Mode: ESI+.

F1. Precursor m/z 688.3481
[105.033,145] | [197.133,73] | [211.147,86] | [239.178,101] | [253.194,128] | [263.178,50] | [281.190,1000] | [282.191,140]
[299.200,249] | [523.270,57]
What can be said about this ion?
Ion formula probably C41H46N5O5+. (p = 0.56). Observed at 10.1 min.
Annotated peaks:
  105.033 = C7H5O+
  197.133 = C15H17+
  211.147 = C16H19+
  239.178 = C18H23+
  253.194 = C19H25+
  263.178 = C20H23+
  281.190 = C20H25O+
  299.200 = C20H27O2+

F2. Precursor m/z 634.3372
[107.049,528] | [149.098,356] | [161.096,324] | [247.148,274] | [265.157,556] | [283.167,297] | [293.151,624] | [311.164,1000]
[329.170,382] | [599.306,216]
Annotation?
Small ions: 107.049 C7H7O+. Observed at 9.6 min.

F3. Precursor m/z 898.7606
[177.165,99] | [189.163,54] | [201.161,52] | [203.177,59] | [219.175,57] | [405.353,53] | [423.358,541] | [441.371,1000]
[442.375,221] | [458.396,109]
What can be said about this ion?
Ion formula probably C60H100NO4+. Another ion of the same compound would help confirm this. (p = 0.78). Observed at 11.1 min.
Annotated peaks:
  189.163 = C14H21+
  219.175 = C15H23O+
  423.358 = C30H47O+
  441.371 = C30H49O2+
  458.396 = C30H52NO2+

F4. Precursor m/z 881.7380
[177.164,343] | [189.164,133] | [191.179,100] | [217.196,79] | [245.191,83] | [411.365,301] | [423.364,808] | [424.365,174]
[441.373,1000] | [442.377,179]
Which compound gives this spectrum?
Ion formula probably C60H97O4+. Observed at 11.1 min.

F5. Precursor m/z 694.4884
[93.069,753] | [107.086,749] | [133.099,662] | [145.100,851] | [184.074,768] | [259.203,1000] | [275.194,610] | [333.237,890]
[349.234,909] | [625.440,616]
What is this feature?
Small ions: 145.100 C11H13+, 107.086 C8H11+, 93.069 C7H9+. Observed at 10.3 min.

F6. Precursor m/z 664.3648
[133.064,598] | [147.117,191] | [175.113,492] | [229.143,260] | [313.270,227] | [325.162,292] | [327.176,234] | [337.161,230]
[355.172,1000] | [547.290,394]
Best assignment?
Unknown. Observed at 10.8 min.

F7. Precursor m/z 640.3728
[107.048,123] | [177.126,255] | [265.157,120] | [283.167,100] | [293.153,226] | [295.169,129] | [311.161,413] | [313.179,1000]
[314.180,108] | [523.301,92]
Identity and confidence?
Ranked ion formulas (unconfirmed): C30H60NO9P2+, score 0.08. Observed at 9.8 min.

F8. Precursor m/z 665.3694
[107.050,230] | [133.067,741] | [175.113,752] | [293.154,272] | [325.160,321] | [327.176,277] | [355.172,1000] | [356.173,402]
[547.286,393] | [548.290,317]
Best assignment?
Not annotated. Observed at 10.9 min.

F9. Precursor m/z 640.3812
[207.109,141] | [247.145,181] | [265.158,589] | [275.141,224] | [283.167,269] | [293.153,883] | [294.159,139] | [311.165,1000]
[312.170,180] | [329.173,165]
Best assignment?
Ion formula probably C37H54NO8+. (p = 0.57). Observed at 10.6 min.
Annotated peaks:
  265.158 = C19H21O+
  275.141 = C20H19O+
  283.167 = C19H23O2+
  293.153 = C20H21O2+
  311.165 = C23H21N+•
  329.173 = C20H25O4+

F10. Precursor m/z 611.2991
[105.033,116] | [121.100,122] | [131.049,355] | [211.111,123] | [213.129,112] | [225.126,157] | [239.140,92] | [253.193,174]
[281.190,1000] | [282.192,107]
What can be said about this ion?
Ion C38H43O7+, likely [M+H]+ of C38H42O7; structure open. (p = 0.71). Observed at 10.7 min.
Annotated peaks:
  105.033 = C7H5O+
  131.049 = C9H7O+
  211.111 = C15H15O+
  225.126 = C16H17O+
  253.193 = C19H25+
  281.190 = C20H25O+

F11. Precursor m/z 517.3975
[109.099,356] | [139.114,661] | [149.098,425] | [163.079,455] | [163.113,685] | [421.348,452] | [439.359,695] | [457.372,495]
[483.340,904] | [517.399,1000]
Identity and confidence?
No confident match or formula. Observed at 9.7 min.

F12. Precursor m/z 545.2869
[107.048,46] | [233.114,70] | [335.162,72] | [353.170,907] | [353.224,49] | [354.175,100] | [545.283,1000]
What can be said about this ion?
Ion formula probably C32H42NaO6+. (p = 0.54). Observed at 9.8 min.
Annotated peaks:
  107.048 = C7H7O+
  233.114 = C12H18NaO3+
  353.170 = C20H26NaO4+
  545.283 = precursor

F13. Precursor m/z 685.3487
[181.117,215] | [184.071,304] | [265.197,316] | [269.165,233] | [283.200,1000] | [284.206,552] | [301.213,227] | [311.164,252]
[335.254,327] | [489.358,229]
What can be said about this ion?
Unknown. Observed at 9.8 min.

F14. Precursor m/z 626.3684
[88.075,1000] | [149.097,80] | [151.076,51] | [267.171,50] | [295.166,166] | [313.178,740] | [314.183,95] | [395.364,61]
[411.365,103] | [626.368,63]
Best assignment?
Small ions: 151.076 C9H11O2+, 88.075 C4H10NO+. Observed at 10.3 min.

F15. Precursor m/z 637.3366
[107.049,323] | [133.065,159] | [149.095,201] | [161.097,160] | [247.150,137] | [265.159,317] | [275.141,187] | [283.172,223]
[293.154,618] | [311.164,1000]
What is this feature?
Ion formula probably C37H49O9+. (p = 0.63). Observed at 11.1 min.
Annotated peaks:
  107.049 = C7H7O+
  133.065 = C9H9O+
  149.095 = C10H13O+
  265.159 = C19H21O+
  275.141 = C20H19O+
  283.172 = C12H27O7+
  293.154 = C20H21O2+
  311.164 = C20H23O3+

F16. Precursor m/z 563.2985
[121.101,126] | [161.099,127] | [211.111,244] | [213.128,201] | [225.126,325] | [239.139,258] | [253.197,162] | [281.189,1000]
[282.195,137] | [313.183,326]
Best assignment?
Ion formula probably C34H43O7+. (p = 0.59). Observed at 9.7 min.
Annotated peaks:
  211.111 = C15H15O+
  225.126 = C16H17O+
  281.189 = C20H25O+

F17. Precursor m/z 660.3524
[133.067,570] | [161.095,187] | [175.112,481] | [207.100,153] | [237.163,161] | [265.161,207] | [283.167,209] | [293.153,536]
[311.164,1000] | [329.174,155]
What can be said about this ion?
Not annotated. Observed at 10.8 min.

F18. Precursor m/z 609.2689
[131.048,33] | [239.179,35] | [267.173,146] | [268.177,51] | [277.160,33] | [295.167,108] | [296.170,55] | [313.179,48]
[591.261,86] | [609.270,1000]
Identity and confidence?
Ion formula probably C34H41O10+. (p = 0.59). Observed at 10.5 min.
Annotated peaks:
  131.048 = C9H7O+
  239.179 = C18H23+
  267.173 = C19H23O+
  295.167 = C20H23O2+
  313.179 = C20H25O3+
  609.270 = precursor

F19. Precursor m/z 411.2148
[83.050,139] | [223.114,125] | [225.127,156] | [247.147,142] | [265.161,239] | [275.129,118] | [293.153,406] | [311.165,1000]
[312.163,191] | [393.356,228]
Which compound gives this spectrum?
Small ions: 83.050 C5H7O+. Observed at 10.8 min.

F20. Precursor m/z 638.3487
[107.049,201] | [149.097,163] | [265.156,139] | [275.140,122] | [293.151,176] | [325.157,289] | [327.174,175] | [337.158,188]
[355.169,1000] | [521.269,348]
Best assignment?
Small ions: 107.049 C7H7O+. Observed at 9.6 min.

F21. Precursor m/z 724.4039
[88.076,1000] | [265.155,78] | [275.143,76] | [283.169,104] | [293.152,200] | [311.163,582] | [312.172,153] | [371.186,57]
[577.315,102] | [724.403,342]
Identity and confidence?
Small ions: 88.076 C4H10NO+. Ranked ion formulas (unconfirmed): C34H63NO13P+, score 0.18. Observed at 11.1 min.

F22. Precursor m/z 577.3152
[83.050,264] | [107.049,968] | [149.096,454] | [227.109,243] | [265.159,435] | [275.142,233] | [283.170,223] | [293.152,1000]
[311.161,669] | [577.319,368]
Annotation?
Tentatively CC=C(C)C(=O)OCC1(C)C2CC(C)C34C=C(C)C(OC(=O)C=CC=CC=CCCC)C3(O)C(O)C(CO)=CC(C4=O)C21 or a related isomer (C35H46O8, [M+H-H2O]+). (p = 0.50). Observed at 11.1 min.
Annotated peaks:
  83.050 = C5H7O+
  107.049 = C7H7O+
  149.096 = C10H13O+
  265.159 = C19H21O+
  275.142 = C20H19O+
  283.170 = C19H23O2+
  293.152 = C20H21O2+
  577.319 = precursor

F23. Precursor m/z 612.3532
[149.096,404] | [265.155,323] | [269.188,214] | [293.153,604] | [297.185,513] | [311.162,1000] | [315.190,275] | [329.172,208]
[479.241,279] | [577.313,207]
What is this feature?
Ion C35H50NO8+, likely [M+NH4]+ of C35H46O8; structure open. A better scan would help confirm this. (p = 0.91). Observed at 10.0 min.
Annotated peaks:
  149.096 = C10H13O+
  269.188 = C19H25O+
  293.153 = C20H21O2+
  297.185 = C20H25O2+
  311.162 = C20H23O3+
  329.172 = C20H25O4+
  479.241 = C29H35O6+
  577.313 = C35H45O7+

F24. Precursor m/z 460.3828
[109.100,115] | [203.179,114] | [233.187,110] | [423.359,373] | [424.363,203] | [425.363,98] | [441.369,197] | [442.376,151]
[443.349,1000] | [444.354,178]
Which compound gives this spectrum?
Ion formula probably C30H51O3+. What was isolated is the M+1 isotope of that ion. (p = 0.51). Observed at 9.5 min.

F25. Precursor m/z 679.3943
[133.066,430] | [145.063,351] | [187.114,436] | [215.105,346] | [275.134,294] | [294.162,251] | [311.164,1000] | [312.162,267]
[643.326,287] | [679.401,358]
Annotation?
Unknown. Observed at 11.0 min.

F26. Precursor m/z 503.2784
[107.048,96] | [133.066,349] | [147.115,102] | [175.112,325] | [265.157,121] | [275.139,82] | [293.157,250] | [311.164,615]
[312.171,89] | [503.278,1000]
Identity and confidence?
Not annotated. Observed at 10.8 min.

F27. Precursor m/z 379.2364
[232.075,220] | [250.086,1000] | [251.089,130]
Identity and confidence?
[M+NH4]+ of C24H27NO2; best candidate, uncertain: Octocrylene, CCCCC(CC)COC(=O)C(C#N)=C(c1ccccc1)c1ccccc1. Class: Benzene and substituted derivatives. (p = 0.57). Observed at 10.4 min.
Annotated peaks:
  250.086 = C16H12NO2+
Chance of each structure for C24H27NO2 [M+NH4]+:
  Octocrylene, CCCCC(CC)COC(=O)C(C#N)=C(c1ccccc1)c1ccccc1: 57%
  octan-2-yl 2-cyano-3,3-diphenylprop-2-enoate, CCCCCCC(C)OC(=O)C(C#N)=C(c1ccccc1)c1ccccc1: 4%
  none of these: 39%

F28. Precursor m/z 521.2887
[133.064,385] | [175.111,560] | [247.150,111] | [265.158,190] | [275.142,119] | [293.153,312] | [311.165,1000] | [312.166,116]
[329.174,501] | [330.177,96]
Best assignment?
Ion formula probably C32H41O6+. (p = 0.54). Observed at 10.8 min.
Annotated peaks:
  133.064 = C9H9O+
  175.111 = C12H15O+
  265.158 = C19H21O+
  275.142 = C20H19O+
  293.153 = C20H21O2+
  329.174 = C20H25O4+
Chance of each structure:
  CC1=CC2C(O)(CC(CO)=CC3C4C(C)(COCC(C)C)C4(OC(=O)Cc4ccccc4)CC(C)C32O)C1=O as [M+H-H2O]+: 13%
  CCc1cc2c(O)c(c1)COCc1cc(C(C)(C)C)cc(c1O)COCc1cc(CC)cc(c1O)COC2 as [M+H]+: 10%
  COc1ccc(C(O)(c2ccc(OC)cc2)c2ccc(OC)c(CCCCCOC3CCCCO3)c2)cc1 as [M+H]+: 7%
  CC(C)(C)c1cc2c(O)c(c1)COCc1cc(C(C)(C)C)cc(c1O)COCc1cccc(c1O)COC2 as [M+H]+: 6%
  none of these: 64%

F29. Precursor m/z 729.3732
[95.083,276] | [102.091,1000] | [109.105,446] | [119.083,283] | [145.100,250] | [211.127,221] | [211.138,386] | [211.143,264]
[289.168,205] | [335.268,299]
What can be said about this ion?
Small ions: 145.100 C11H13+. Observed at 9.4 min.

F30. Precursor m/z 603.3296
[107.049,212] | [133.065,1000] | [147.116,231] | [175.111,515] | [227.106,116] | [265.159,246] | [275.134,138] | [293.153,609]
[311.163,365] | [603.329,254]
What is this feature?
Small ions: 147.116 C11H15+. Observed at 10.7 min.

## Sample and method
Source given for the study: eudicotyledons
Acquired on: Maxis II q-TOF
Preparation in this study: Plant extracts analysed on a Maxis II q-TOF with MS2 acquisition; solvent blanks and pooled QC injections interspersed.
Study: Various plant parts
Accession: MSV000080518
